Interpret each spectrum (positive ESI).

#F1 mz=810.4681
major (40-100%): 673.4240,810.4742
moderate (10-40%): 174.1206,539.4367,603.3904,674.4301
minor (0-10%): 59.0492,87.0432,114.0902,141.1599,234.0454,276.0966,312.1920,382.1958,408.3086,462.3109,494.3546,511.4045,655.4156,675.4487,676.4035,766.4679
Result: Low-mass fragments fit 87.0432 C4H7O2+, 59.0492 C3H7O+. RT 3.1 min.

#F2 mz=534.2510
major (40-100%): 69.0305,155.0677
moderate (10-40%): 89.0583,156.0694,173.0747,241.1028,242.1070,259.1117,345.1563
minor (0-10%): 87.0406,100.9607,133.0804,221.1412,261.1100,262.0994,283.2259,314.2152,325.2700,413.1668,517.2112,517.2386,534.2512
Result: Ion formula C24H40NO12+; adduct and structure open. This scan alone may not settle the call. Much of the strong signal is not assigned to this ion. RT 2.2 min.

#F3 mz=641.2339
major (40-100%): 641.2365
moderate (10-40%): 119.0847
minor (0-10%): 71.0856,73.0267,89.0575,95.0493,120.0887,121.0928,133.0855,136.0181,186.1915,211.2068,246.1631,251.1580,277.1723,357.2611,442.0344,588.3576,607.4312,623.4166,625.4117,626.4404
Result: Low-mass fragments fit 73.0267 C3H5O2+, 71.0856 C5H11+. RT 3.1 min.

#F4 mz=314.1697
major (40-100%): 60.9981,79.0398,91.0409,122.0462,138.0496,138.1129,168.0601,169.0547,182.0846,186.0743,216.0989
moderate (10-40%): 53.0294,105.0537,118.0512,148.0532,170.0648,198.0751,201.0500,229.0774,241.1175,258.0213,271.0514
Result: Low-mass fragments fit 105.0537 C4H9O3+. RT 1.6 min.

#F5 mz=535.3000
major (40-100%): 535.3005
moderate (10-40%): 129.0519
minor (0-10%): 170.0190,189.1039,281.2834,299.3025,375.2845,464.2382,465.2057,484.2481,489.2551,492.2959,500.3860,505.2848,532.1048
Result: Losses from the precursor: HNCO to 492.2959, C2H6O to 489.2551. RT 2.9 min.

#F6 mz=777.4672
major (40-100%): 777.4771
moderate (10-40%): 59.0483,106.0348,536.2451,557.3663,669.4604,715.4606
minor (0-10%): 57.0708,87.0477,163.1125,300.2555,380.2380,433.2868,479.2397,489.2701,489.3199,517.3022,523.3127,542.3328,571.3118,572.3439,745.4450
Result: Losses from the precursor: CH4O to 745.4450. Low-mass fragments fit 59.0483 C3H7O+, 57.0708 C4H9+. RT 3.0 min.

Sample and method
Organism: Antarctic bacteria
MS platform: Agilent QTOF
Run details: medium: IMA; treatment: sodium nitroprusside (SNP)
Study: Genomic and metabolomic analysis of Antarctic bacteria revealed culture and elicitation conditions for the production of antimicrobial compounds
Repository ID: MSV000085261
